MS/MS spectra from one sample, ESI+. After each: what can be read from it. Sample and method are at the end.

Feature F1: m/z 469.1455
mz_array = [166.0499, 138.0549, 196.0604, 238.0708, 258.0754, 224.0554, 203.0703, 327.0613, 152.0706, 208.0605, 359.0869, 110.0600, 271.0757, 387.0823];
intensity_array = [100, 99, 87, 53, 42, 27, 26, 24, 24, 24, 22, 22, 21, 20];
Ranked ion formulas (unconfirmed): C20H25N2O11+, score 0.59. If right, neutral C20H24N2O11, [M+H]+. Assuming C20H25N2O11+: assigned ions: 387.0823 C18H15N2O8+, 359.0869 C17H15N2O7+, 271.0757 C19H11O2+, 258.0754 C14H12NO4+, 238.0708 C11H12NO5+, 224.0554 C10H10NO5+, 208.0605 C10H10NO4+, 203.0703 C12H11O3+, 196.0604 C9H10NO4+, 166.0499 C8H8NO3+, 152.0706 C8H10NO2+, 138.0549 C7H8NO2+, 110.0600 C6H8NO+. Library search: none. Eluted at 55 s.

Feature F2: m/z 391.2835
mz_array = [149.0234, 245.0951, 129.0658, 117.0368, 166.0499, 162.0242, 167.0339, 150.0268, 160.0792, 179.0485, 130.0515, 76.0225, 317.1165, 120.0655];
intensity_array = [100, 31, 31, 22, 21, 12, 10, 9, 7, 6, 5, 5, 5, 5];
[M+H]+ of C24H38O4; a weak lead is Dioctyl Phthalate, CCCCCCCCOC(=O)c1ccccc1C(=O)OCCCCCCCC or something close to it. Much of the strong signal is not assigned to this ion. Eluted at 54 s.

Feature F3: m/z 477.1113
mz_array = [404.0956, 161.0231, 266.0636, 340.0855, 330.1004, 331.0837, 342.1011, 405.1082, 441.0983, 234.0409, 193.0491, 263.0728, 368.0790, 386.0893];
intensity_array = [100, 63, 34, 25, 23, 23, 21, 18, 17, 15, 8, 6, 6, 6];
Ranked ion formulas (unconfirmed): C25H21N2O6S+, score 0.12. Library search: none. Eluted at 57 s.

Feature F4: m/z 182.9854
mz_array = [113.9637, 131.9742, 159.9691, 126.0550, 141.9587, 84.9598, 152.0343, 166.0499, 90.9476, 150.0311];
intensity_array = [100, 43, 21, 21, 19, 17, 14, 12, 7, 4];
Reads as inorganic or metal-containing ion. Estimated probability 0.80. Eluted at 59 s.

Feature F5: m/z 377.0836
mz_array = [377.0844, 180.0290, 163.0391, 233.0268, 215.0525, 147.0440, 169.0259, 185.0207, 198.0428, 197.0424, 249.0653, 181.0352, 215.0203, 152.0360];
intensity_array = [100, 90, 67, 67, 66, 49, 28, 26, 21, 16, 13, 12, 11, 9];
Ion formula probably C16H18NaO9+. Estimated probability 0.83. Eluted at 62 s.
Peak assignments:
  377.0844 precursor
  233.0268 C6H10NaO8+ (loss of C10H8O)
  215.0525 C7H12NaO6+ (loss of C9H6O3)
  197.0424 C7H10NaO5+ (loss of C9H8O4)
  185.0207 C9H6NaO3+ (loss of C7H12O6)
  169.0259 C9H6NaO2+
  163.0391 C9H7O3+
  147.0440 C9H7O2+

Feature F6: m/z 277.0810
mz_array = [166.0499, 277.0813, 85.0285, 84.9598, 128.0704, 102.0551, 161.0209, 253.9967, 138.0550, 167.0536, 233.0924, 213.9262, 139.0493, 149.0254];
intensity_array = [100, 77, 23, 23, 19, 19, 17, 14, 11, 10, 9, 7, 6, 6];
Low-mass fragments fit 139.0493 C6H7N2O2+, 102.0551 C4H8NO2+, 85.0285 C4H5O2+. Ranked ion formulas (unconfirmed): C13H13N2O5+, score 0.16. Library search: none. Eluted at 54 s.

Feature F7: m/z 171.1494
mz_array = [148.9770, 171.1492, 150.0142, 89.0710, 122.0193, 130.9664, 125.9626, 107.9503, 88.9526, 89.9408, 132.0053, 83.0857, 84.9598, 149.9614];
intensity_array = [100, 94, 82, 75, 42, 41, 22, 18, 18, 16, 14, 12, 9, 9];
Ion formula probably C9H19N2O+. This scan alone may not settle the call. Much of the strong signal is not assigned to this ion. Eluted at 64 s.

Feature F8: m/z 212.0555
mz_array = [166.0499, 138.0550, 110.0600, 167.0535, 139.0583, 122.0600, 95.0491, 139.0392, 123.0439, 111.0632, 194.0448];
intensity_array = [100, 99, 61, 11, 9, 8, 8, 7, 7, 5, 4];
Likely DIMBOA, COc1ccc2c(c1)OC(O)C(=O)N2O (C9H9NO5, [M+H]+). Estimated probability 0.78. Eluted at 58 s.
Peak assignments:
  194.0448 C9H8NO4+ (loss of H2O)
  166.0499 C8H8NO3+ (loss of CH2O2)
  139.0392 C7H7O3+ (loss of C2H3NO2)
  138.0550 C7H8NO2+ (loss of C2H2O3)
  123.0439 C7H7O2+ (loss of C2H3NO3)
  122.0600 C7H8NO+ (loss of C2H2O4)
  110.0600 C6H8NO+ (loss of C3H2O4)
  95.0491 C6H7O+ (loss of C3H3NO4)
Chance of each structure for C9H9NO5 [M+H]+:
  DIMBOA, COc1ccc2c(c1)OC(O)C(=O)N2O 0.78
  none of these 0.22

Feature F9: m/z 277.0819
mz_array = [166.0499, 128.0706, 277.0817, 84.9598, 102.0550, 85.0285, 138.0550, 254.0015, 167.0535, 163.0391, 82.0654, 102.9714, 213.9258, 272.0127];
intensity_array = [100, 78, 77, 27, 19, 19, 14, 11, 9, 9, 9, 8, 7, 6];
Ranked ion formulas (unconfirmed): C13H13N2O5+, score 0.75. If right, neutral C13H12N2O5, [M+H]+. Assuming C13H13N2O5+: main product ions: 166.0499 C8H8NO3+, 163.0391 C9H7O3+, 138.0550 C7H8NO2+, 102.0550 C4H8NO2+, 85.0285 C4H5O2+, 82.0654 C5H8N+. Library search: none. Eluted at 61 s.

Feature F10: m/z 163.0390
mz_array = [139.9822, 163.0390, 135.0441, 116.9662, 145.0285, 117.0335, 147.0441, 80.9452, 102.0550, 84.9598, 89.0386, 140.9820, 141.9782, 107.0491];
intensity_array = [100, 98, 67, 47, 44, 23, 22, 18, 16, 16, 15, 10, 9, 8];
Ion formula probably C9H7O3+. Eluted at 60 s.

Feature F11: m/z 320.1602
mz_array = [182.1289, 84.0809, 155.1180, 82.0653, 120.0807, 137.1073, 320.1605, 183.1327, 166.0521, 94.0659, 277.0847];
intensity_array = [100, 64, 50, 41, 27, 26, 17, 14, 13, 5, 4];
Ranked ion formulas (unconfirmed): C16H22N3O4+, score 0.67. Assuming C16H22N3O4+: assigned ions: 182.1289 C9H16N3O+, 155.1180 C8H15N2O+, 137.1073 C8H13N2+, 120.0807 C8H10N+, 94.0659 C6H8N+, 84.0809 C5H10N+, 82.0653 C5H8N+. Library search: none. Eluted at 64 s.

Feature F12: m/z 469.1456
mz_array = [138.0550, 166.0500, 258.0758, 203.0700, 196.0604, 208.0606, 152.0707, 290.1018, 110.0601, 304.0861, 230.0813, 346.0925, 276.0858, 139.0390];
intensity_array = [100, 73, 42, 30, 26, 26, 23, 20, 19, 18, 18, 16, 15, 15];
Ranked ion formulas (unconfirmed): C20H25N2O11+, score 0.58. If right, neutral C20H24N2O11, [M+H]+. Assuming C20H25N2O11+: fragment formulas: 346.0925 C17H16NO7+, 304.0861 C8H18NO11+, 290.1018 C15H16NO5+, 276.0858 C14H14NO5+, 258.0758 C14H12NO4+, 230.0813 C13H12NO3+, 208.0606 C10H10NO4+, 203.0700 C12H11O3+, 196.0604 C9H10NO4+, 166.0500 C8H8NO3+, 152.0707 C8H10NO2+, 139.0390 C7H7O3+, 138.0550 C7H8NO2+, 110.0601 C6H8NO+. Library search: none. Eluted at 61 s.

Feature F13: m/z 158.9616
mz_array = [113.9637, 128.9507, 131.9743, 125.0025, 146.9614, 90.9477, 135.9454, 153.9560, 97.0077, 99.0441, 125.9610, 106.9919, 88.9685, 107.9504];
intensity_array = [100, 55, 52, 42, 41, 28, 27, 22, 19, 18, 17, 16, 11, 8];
Reads as inorganic or metal-containing ion. Estimated probability 0.80. Eluted at 59 s.

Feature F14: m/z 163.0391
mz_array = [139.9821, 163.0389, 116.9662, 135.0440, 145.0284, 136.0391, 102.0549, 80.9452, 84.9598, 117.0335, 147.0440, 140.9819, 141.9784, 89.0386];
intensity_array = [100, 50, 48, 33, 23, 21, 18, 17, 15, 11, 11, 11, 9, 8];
Ion formula probably C9H7O3+. Much of the strong signal is not assigned to this ion. Eluted at 55 s.

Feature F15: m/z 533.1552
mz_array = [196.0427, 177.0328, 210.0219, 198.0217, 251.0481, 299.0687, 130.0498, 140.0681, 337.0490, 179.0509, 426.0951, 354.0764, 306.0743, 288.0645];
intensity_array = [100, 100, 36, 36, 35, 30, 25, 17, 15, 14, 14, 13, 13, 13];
Likely formula C20H28N4O11S ([M+H]+, ion C20H29N4O11S+). Estimated probability 0.81. Eluted at 62 s.
Peak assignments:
  426.0951 C17H20N3O8S+ (loss of C3H9NO3)
  337.0490 C14H13N2O6S+ (loss of C6H16N2O5)
  306.0743 C10H16N3O6S+
  299.0687 C12H15N2O5S+
  210.0219 C9H8NO3S+
  198.0217 C8H8NO3S+
  196.0427 C9H10NO2S+
  179.0509 C8H9N3S+•
  130.0498 C5H8NO3+

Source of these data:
Organism: Zea mays with Bacillus subtilis
MS platform: Q-Exactive
Study design: Corn tissue was incubated with Bacillus subtilis and compared with untreated control corn. Plant tissues were dissected and extracted with methanol for untargeted LC-MS/MS profiling, with samples arranged in multi-well plates.
Preparation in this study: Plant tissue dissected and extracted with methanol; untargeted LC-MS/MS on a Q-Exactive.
Treatment: Bacillus subtilis inoculation
Extract: methanol
Material: corn plant tissue
Project: Corn-Bacillus Interaction V
